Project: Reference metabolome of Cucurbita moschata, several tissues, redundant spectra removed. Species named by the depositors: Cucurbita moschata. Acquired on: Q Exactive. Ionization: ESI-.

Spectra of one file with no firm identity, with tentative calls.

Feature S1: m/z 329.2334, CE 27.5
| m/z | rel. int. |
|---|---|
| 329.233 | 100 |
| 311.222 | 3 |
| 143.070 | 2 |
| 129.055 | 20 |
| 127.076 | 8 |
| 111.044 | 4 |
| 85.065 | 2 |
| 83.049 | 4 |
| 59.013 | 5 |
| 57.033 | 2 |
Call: Ion C18H33O5-, likely [M-H]- of C18H34O5; structure open.

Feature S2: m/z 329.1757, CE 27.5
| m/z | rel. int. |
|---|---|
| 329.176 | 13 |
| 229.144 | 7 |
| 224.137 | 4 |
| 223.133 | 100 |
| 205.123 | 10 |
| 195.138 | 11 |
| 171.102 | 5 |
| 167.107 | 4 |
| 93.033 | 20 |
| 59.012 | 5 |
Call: Best ion formula, uncertain: C20H25O4-. The call may need more than this one scan.

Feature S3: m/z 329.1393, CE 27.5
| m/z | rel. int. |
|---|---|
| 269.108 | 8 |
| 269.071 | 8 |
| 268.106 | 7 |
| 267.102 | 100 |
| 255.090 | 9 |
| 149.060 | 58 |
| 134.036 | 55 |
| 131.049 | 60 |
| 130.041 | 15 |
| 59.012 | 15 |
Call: Ion C19H21O5-, likely [M-H]- of C19H22O5; structure open.

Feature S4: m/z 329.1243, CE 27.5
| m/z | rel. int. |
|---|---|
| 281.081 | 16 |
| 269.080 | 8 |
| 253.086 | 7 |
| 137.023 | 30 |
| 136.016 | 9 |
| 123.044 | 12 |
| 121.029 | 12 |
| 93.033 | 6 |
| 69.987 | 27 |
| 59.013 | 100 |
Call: Best ion formula, uncertain: C15H21O8-.

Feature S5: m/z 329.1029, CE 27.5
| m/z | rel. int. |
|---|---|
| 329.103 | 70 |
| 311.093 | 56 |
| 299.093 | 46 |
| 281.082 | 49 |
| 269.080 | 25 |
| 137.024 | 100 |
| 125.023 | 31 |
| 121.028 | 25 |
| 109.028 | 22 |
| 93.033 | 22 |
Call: Composition C18H17O6-; not identified further.

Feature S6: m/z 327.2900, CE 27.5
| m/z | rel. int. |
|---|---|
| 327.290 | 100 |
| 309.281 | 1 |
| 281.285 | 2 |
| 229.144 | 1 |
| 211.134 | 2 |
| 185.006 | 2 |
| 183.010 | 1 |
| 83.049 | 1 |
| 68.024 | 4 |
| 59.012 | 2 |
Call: Best ion formula, uncertain: C20H39O3-.

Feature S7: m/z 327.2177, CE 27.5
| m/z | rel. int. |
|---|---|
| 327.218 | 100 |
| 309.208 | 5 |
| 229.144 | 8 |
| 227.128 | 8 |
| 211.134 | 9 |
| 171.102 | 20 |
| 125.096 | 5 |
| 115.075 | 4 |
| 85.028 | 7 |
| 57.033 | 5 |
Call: Neutral losses: H2O to 309.208.

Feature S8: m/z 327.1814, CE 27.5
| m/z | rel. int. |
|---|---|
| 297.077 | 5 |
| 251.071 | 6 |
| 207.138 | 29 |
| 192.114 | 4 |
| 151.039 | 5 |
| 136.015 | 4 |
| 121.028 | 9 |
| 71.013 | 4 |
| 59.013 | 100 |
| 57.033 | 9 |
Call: Ion C17H27O6-, likely [M-H]- of C17H28O6; structure open.

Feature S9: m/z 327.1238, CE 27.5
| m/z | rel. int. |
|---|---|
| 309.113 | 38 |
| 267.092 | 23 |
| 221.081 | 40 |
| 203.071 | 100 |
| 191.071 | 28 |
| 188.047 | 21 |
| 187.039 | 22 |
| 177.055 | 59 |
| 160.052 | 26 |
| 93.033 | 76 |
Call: Ion C19H19O5-, likely [M-H]- of C19H20O5; structure open.

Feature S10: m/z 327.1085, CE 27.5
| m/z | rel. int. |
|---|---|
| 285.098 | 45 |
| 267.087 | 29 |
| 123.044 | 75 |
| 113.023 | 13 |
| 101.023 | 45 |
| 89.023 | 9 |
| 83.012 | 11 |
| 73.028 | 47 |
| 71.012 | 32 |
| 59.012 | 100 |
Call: Composition C15H19O8-; not identified further.

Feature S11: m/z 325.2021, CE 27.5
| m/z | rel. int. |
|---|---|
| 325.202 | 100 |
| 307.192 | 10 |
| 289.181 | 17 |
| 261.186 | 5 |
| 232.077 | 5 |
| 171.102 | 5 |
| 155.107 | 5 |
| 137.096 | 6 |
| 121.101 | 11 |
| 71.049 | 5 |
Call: Composition C18H29O5-; not identified further.

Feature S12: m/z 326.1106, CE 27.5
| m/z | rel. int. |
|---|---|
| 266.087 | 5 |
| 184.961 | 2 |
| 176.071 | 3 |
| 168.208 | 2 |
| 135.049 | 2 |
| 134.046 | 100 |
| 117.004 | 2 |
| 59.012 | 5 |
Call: [M+CH3COO]- of C10H13N5O4, probably Adenosine, Nc1ncnc2c1ncn2C1OC(CO)C(O)C1O.
Annotated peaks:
  m/z 134.046 C4H8NO4-
Candidates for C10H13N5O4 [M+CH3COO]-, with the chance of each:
  72% Adenosine, Nc1ncnc2c1ncn2C1OC(CO)C(O)C1O
  28% something else

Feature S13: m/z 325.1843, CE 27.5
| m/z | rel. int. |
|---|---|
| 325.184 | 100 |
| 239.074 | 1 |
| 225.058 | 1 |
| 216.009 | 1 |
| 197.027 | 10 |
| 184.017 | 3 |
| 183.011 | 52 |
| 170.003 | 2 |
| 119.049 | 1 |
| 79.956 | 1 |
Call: Best ion formula, uncertain: C18H29O3S-. The call may need more than this one scan.

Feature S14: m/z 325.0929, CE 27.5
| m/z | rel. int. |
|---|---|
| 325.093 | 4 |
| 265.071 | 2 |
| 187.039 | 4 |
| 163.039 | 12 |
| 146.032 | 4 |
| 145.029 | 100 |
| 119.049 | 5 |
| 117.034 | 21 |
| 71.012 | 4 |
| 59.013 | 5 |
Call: Best ion formula, uncertain: C15H17O8-. The call may need more than this one scan.

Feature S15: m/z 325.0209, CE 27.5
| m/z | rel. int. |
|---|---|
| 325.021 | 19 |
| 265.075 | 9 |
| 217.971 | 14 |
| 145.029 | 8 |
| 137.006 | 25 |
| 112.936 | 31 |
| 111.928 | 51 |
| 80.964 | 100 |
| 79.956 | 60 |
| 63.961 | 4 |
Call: Reads as inorganic or metal-containing ion.

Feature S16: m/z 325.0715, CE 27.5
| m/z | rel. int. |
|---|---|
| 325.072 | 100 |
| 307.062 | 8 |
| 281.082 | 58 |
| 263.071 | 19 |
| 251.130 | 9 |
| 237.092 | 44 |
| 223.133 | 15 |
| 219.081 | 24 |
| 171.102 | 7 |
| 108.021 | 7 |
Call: Ion C18H13O6-, likely [M-H]- of C18H14O6; structure open.

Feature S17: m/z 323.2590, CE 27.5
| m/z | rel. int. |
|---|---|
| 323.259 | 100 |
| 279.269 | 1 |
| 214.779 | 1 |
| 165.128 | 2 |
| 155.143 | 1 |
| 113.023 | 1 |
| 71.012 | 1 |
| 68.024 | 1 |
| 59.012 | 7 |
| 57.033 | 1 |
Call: Best ion formula, uncertain: C20H35O3-.

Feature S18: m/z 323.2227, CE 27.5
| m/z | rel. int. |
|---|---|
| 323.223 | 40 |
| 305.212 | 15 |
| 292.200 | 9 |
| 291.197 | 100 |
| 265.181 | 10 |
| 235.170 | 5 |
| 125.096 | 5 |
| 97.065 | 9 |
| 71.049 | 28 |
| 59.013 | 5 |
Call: Neutral losses: H2O to 305.212, CH4O to 291.197. Ranked ion formulas (unconfirmed): C19H31O4- (score 0.97, explains 40%). Top candidate: [M-H]- of C19H32O4. Under C19H31O4-: fragments: 305.212 C19H29O3-, 291.197 C18H27O3-, 265.181 C16H25O3-, 235.170 C15H23O2-.

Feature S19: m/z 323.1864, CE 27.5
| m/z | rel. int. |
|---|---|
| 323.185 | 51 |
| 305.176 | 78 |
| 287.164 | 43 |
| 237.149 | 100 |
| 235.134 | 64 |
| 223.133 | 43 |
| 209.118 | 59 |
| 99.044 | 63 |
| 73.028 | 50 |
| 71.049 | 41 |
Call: Neutral losses: H2O to 305.176.

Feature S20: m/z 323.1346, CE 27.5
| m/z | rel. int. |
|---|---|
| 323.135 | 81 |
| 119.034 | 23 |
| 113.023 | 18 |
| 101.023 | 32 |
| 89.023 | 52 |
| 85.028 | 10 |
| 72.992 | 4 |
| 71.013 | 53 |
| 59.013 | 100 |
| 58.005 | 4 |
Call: Best ion formula, uncertain: C13H23O9-. The call may need more than this one scan.

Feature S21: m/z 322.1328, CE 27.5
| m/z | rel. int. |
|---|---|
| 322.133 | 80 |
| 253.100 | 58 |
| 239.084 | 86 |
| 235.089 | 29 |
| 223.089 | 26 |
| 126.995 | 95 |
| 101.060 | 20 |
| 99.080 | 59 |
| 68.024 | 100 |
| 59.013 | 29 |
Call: Composition C16H21ClN3O2-; not identified further.
Annotated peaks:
  m/z 126.995 C4H2ClN3-•
  m/z 235.089 C12H14ClN3-•
  m/z 253.100 C14H18ClO2-
  m/z 322.133 precursor

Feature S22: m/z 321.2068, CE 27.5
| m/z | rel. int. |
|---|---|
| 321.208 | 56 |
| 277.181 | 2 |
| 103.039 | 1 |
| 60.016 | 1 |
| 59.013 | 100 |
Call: Ion C19H29O4-, likely [M-H]- of C19H30O4; structure open.

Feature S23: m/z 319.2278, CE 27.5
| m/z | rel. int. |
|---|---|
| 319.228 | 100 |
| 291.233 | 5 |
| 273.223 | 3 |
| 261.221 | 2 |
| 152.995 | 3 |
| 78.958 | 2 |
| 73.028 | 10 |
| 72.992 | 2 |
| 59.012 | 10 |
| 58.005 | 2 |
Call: Neutral losses: CO to 291.233, CH2O2 to 273.223.

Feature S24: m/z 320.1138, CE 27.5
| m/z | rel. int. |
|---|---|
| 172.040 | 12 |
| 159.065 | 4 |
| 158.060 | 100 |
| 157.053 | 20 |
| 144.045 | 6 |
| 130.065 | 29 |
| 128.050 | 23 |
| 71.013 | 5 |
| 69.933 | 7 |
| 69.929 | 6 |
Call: Best ion formula, uncertain: C16H18NO6-.

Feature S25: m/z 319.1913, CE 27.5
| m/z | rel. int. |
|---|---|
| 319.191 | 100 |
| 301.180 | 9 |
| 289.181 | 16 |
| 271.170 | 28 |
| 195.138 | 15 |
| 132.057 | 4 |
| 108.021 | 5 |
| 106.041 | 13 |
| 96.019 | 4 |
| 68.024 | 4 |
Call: Ion C19H27O4-, likely [M-H]- of C19H28O4; structure open.

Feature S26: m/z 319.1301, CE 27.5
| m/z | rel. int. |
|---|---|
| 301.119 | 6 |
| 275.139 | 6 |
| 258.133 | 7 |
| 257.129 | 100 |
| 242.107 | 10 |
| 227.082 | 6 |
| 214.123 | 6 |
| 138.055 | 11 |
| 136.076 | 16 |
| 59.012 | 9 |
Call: Best ion formula, uncertain: C16H19N2O5-. The call may need more than this one scan.
Annotated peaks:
  m/z 227.082 C13H11N2O2-
  m/z 242.107 C14H14N2O2-•
  m/z 257.129 C15H17N2O2-

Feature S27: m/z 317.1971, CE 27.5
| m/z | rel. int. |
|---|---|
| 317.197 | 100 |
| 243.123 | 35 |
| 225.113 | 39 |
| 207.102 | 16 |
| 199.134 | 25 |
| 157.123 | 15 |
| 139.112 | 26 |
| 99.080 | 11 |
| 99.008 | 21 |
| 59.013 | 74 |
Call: Composition C16H29O6-; not identified further.

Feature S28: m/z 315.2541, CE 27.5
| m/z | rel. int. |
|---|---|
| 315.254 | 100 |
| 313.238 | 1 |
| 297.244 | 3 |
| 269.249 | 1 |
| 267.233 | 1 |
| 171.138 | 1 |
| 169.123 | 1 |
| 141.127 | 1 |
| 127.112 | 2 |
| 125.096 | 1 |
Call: Best ion formula, uncertain: C18H35O4-. The call may need more than this one scan.

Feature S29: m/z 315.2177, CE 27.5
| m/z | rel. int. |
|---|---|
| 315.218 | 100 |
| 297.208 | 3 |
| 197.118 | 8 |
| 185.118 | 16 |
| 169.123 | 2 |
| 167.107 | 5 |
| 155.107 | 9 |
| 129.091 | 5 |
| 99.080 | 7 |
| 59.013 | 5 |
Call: Neutral losses: H2O to 297.208.

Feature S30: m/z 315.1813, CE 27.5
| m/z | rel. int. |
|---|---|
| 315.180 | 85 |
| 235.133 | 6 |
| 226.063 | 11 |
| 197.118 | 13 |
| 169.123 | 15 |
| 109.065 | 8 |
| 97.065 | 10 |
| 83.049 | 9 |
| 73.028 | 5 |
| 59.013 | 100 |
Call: Composition C16H27O6-; not identified further.
